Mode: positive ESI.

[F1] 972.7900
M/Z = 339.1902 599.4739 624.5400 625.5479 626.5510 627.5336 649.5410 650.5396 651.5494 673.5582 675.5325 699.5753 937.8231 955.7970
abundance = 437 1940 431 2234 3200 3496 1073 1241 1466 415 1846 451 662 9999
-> Best ion formula, uncertain: C63H104NO6+. What was isolated is the M+2 isotope of that ion. RT 4132 s.

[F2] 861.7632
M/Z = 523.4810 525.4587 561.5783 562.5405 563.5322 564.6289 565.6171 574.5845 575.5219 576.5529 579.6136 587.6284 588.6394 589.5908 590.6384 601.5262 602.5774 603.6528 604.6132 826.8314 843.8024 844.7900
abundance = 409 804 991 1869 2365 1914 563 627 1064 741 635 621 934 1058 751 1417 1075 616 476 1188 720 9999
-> Best ion formula, uncertain: C53H101N2O6+. This ion alone may not settle the call. RT 4149 s.

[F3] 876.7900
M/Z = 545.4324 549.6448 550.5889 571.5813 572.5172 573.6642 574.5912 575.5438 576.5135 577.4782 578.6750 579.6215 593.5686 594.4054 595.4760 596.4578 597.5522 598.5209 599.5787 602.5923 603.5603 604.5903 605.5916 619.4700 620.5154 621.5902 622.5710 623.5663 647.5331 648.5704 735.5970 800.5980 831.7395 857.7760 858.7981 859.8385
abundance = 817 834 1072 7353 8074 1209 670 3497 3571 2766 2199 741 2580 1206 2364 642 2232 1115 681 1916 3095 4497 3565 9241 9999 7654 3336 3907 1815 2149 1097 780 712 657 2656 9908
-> Best ion formula, uncertain: C55H104NO6+. What was isolated is the M+2 isotope of that ion. RT 4155 s.

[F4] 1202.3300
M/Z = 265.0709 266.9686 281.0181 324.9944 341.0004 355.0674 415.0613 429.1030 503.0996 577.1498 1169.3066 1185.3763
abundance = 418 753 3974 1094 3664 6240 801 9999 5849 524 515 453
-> Reads as siloxane background ion. This scan alone may not settle the call. Confidence 0.93. RT 4146 s.

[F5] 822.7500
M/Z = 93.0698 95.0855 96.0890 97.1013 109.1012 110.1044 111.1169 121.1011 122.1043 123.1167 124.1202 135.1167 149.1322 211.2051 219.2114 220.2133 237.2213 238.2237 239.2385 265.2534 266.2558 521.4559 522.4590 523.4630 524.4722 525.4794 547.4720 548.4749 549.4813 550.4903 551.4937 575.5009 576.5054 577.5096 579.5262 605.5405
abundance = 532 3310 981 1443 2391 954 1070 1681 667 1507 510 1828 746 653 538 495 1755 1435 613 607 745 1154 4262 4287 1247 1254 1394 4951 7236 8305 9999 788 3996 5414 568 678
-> Best ion formula, uncertain: C51H100NO6+. This scan alone may not settle the call. RT 4151 s.

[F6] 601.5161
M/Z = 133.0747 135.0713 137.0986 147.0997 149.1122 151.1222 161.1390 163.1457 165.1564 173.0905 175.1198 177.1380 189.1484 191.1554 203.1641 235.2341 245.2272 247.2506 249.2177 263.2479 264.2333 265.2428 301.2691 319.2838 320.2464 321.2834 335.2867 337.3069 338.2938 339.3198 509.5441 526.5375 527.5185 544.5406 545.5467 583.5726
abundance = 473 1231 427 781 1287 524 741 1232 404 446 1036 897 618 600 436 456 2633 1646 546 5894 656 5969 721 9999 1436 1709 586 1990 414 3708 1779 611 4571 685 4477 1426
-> Best ion formula, uncertain: C39H69O4+. This scan alone may not settle the call. RT 4168 s.

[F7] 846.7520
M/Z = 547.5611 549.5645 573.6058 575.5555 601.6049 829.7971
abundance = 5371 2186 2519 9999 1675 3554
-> Best ion formula, uncertain: C53H100NO6+. This scan alone may not settle the call. RT 4154 s.

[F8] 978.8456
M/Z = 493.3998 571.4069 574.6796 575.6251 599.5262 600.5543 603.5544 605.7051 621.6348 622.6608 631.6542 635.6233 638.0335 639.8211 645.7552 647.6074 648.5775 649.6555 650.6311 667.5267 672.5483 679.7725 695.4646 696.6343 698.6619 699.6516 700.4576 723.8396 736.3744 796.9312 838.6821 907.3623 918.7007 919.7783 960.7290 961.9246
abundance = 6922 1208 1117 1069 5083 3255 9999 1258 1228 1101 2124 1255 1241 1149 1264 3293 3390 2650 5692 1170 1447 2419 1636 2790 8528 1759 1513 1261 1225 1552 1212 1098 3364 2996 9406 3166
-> Composition C63H112NO6+; not identified further. RT 4132 s.

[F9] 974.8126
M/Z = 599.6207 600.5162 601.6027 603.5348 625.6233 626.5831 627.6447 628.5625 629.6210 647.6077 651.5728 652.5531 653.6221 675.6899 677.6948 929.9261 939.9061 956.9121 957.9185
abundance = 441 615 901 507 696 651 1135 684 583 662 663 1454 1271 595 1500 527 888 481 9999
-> Best ion formula, uncertain: C63H108NO6+. Some main peaks are unassigned, so the spectrum may be mixed. RT 4142 s.

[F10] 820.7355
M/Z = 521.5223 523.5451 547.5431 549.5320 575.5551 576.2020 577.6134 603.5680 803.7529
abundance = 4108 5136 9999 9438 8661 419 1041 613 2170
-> Best ion formula, uncertain: C51H98NO6+. This scan alone may not settle the call. RT 4156 s.

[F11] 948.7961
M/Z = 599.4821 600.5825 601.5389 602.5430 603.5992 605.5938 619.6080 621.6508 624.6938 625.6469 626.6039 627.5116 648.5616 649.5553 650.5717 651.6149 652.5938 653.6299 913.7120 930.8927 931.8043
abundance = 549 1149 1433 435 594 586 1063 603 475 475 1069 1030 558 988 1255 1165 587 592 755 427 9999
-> Best ion formula, uncertain: C61H106NO6+. This scan alone may not settle the call. RT 4129 s.

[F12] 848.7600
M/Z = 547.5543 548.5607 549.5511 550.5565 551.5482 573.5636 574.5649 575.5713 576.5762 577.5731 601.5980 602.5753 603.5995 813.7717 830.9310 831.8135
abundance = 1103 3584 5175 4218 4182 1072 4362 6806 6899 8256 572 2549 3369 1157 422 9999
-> Best ion formula, uncertain: C53H100NO6+. What was isolated is the M+2 isotope of that ion. RT 4159 s.

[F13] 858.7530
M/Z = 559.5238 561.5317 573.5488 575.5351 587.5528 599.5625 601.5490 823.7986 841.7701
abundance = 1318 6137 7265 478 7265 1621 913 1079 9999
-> Composition C54H100NO6+; not identified further. This scan alone may not settle the call. RT 4135 s.

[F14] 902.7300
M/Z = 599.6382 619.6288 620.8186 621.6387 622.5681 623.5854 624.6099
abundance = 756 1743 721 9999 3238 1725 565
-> Best ion formula, uncertain: C57H98NaO6+. What was isolated is the M+1 isotope of that ion. RT 4133 s.

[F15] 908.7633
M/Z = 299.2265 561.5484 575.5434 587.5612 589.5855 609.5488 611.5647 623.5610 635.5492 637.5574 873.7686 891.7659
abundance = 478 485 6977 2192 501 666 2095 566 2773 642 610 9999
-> Composition C58H102NO6+; not identified further. Class: Glycerolipids. This scan alone may not settle the call. Confidence 0.97. RT 4137 s.
Fragment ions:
  891.7659 C58H101NO5+•
  637.5574 C43H73O3+
  635.5492 C39H73NO5+•
  623.5610 C39H75O5+
  611.5647 C41H73NO2+•
  587.5612 C36H75O5+
  575.5434 C41H69N+•

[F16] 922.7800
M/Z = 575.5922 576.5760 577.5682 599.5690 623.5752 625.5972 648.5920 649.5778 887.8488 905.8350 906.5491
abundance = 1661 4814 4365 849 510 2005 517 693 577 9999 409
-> Best ion formula, uncertain: C59H104NO6+. This scan alone may not settle the call. RT 4141 s.

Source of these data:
Source: Mus musculus
Mass spectrometer: LTQ Orbitrap Velos
Method: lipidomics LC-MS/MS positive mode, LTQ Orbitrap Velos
Material: lung
Time: 2 days
Project: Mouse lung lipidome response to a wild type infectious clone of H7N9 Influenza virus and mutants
